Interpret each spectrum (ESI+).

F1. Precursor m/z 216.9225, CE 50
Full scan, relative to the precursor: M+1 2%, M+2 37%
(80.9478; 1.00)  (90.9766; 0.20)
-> Likely salt cluster ion: C2O2ClF3Na3+. Confidence 0.97. tR 8.5 min.

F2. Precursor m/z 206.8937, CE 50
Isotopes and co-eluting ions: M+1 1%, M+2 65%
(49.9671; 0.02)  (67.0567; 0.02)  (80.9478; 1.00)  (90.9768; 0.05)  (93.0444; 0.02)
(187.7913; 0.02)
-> Reads as inorganic or metal-containing ion. Confidence 0.65. tR 8.5 min.

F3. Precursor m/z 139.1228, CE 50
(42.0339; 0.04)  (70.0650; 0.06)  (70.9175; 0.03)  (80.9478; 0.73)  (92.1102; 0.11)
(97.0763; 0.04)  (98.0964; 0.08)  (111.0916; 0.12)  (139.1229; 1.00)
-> Ion formula probably C8H15N2+. The spectrum may be mixed. tR 8.5 min.

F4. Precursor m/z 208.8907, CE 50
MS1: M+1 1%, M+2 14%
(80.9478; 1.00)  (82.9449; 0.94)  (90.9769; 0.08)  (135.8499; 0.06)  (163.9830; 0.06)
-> Reads as inorganic or metal-containing ion. Confidence 0.80. tR 8.5 min.

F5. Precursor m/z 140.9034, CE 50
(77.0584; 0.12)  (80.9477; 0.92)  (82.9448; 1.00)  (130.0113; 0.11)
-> Ion formula CHCl3Na+; adduct and structure open. This scan alone may not settle the call. Some main peaks are unassigned, so the spectrum may be mixed. tR 8.5 min.

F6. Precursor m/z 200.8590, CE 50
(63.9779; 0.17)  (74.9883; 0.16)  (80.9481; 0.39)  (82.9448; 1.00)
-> Reads as inorganic or metal-containing ion. Confidence 0.65. tR 8.5 min.

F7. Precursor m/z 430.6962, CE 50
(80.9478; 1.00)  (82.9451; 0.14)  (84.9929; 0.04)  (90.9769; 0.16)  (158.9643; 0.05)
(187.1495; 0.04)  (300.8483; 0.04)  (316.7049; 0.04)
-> Reads as inorganic or metal-containing ion. Confidence 0.80. tR 8.5 min.

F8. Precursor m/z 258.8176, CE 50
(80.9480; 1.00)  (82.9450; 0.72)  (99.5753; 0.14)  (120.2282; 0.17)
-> Ion formula C2H2Cl6Na+; adduct and structure open. This ion alone may not settle the call. Some main peaks are unassigned, so the spectrum may be mixed. tR 8.5 min.

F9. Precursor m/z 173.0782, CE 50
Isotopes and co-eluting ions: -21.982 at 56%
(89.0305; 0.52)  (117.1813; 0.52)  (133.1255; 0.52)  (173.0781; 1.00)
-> Ion formula C6H14NaO4+; adduct and structure open. This ion alone may not settle the call. Some main peaks are unassigned, so the spectrum may be mixed. tR 8.5 min.

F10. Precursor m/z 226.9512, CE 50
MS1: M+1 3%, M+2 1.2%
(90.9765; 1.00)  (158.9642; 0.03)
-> Likely salt cluster ion: C3H3O6Na4+. Confidence 0.97. tR 8.5 min.

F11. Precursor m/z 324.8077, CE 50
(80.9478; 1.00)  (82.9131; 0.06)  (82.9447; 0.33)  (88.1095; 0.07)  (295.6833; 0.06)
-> Reads as inorganic or metal-containing ion. This scan alone may not settle the call. Confidence 0.78. tR 8.5 min.

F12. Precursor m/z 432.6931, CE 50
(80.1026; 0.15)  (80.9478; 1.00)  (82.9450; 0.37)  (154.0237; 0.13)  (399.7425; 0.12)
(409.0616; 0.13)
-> Reads as inorganic or metal-containing ion. Confidence 0.65. tR 8.5 min.

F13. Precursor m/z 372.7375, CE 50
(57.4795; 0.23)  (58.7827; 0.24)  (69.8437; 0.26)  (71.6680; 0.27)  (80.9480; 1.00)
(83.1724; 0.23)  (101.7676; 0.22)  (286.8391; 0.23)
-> Reads as inorganic or metal-containing ion. This scan alone may not settle the call. Confidence 0.78. tR 8.5 min.

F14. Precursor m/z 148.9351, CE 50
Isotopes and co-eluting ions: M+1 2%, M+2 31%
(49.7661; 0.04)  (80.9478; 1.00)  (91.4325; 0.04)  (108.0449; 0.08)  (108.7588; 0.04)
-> Likely salt cluster ion: CHO2ClNa3+. This scan alone may not settle the call. Confidence 0.95. tR 8.5 min.

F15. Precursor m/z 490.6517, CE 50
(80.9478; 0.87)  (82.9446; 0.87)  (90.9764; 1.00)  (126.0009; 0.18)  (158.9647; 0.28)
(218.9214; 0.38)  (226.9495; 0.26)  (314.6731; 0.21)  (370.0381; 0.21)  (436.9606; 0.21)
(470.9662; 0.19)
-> Reads as inorganic or metal-containing ion. Confidence 0.80. tR 8.5 min.

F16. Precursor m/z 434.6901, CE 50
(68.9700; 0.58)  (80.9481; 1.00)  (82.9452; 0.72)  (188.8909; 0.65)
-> Reads as inorganic or metal-containing ion. Confidence 0.65. tR 8.5 min.

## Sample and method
Organism: Homo sapiens (uninfected)
Acquired on: Thermo Orbitrap Exploris 240
This injection: time: 8 h; health: uninfected; treatment: vehicle (DMSO); material: red blood cells; chromatography: HILIC; Atlantis Premier BEH Z-HILIC (100 x 2.1mm, 1.7um)
Title: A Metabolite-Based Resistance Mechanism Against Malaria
